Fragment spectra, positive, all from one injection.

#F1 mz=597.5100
95.086=6 [C7H11+]
111.117=7 [C8H15+]
125.130=8
135.114=12
169.116=7
179.138=7
207.210=9 [C15H27+]
217.185=7
235.206=23
253.215=24 [C16H29O2+]
254.220=10
281.245=13
299.257=100 [C18H35O3+]
300.260=15
594.494=6
595.380=7
595.450=8
597.507=17 [precursor]
Result: Ion formula probably C36H69O6+. A better scan would help confirm this. RT 11.4 min.

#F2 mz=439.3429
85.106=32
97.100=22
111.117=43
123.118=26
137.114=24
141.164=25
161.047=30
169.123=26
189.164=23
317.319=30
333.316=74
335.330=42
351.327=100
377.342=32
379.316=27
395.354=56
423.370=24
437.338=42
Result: Mass differences fit CO2 to 395.354. Fragments with one fitting formula: 97.100 C7H13+. Formula: undetermined. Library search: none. RT 11.4 min.

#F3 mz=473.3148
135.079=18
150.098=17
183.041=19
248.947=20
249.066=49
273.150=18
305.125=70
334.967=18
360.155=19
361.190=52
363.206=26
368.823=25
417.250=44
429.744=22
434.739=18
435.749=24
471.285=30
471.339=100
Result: Formula: undetermined. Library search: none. RT 11.5 min.

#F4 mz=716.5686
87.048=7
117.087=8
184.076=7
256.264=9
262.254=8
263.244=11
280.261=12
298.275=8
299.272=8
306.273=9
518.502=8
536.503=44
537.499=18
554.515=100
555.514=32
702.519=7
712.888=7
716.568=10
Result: Mass differences fit C6H10O5 to 554.515, C6H12O6 to 536.503. Formula: undetermined. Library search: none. RT 11.5 min.

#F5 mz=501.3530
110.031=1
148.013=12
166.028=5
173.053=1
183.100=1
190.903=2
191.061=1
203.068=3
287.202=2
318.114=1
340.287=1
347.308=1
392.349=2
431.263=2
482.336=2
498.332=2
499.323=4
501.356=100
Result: Composition C29H50NaO5+; not identified further. Another ion of the same compound would help confirm this. RT 11.5 min.

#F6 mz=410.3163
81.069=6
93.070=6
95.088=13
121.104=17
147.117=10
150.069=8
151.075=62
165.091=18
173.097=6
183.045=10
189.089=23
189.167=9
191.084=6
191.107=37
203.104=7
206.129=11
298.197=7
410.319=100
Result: Fragments with one fitting formula: 165.091 C10H13O2+, 93.070 C7H9+. Formula: undetermined. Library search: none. RT 11.5 min.

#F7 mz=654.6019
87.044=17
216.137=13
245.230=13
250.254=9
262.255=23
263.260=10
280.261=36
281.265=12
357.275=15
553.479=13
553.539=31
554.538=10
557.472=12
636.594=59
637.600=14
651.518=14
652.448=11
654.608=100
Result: Fragments with one fitting formula: 87.044 C4H7O2+. Formula: undetermined. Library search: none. RT 11.5 min.

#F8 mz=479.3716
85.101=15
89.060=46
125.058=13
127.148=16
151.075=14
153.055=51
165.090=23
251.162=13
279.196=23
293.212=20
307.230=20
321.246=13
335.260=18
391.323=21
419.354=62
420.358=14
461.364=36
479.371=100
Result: Ion formula probably C29H51O5+. A better scan would help confirm this. RT 11.6 min.

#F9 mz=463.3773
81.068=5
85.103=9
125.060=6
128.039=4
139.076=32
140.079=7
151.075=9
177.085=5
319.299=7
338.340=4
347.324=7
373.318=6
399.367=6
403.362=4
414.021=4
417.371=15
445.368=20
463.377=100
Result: Ion formula probably C29H51O4+. RT 11.6 min.

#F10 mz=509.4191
125.131=5 [C9H17+]
127.074=12
134.099=6
135.990=7
137.105=8
139.076=38
189.158=6
228.970=7
239.292=6
319.300=11 [C22H39O+]
347.335=10
349.170=11
403.336=6
445.370=20
463.377=18 [C29H51O4+ loss of C2H6O]
491.408=100 [C31H55O4+ loss of H2O]
492.402=18
509.423=7
Result: Ion formula probably C31H57O5+. RT 11.6 min.

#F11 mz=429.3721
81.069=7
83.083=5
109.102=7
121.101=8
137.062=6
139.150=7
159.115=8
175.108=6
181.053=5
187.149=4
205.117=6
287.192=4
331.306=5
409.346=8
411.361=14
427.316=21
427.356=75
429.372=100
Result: Composition C29H49O2+; not identified further. RT 11.6 min.

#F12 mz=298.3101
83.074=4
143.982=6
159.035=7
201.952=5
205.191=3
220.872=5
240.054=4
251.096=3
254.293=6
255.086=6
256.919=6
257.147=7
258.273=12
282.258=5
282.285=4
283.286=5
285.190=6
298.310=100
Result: Ion formula probably C19H40NO+. RT 11.7 min.

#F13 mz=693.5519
266.287=3
282.277=5
299.255=3
308.298=4
326.305=7 [C20H40NO2+]
327.306=4
341.272=6
534.515=5
535.524=3
551.508=3
552.438=3
552.535=100 [C35H70NO3+]
553.540=33
554.543=8
555.547=3
691.364=3
691.476=4
693.558=38 [precursor]
Result: Likely the lipid PE-Cer 35:0;O3 (C37H77N2O7P, [M+H]+). RT 11.7 min.

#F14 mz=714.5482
99.079=11
121.100=13 [C9H13+]
184.072=19 [C9H12O4+•]
250.256=13
258.162=11 [C17H22O2+•]
262.252=100 [C18H32N+]
263.259=15
280.262=16 [C18H34NO+]
282.286=11
306.271=17
516.473=15
517.485=12 [C34H63NO2+•]
518.501=13
534.482=20
535.498=16
536.519=12 [C38H66N+]
553.496=11 [C38H65O2+]
696.539=55 [C40H74NO8+ loss of H2O]
Result: Tentatively the lipid HexCer 34:2;O3 (C40H75NO9, [M+H]+). RT 11.7 min.

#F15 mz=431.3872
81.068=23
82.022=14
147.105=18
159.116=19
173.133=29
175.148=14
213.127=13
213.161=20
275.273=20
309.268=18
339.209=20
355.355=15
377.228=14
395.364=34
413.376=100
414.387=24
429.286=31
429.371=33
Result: Composition C29H51O2+; not identified further. RT 11.7 min.

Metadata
Species: Mus musculus
Mass spectrometer: Bruker impact HD (Q-TOF)
Time: embryonic day 17.5
Material: feces
Project: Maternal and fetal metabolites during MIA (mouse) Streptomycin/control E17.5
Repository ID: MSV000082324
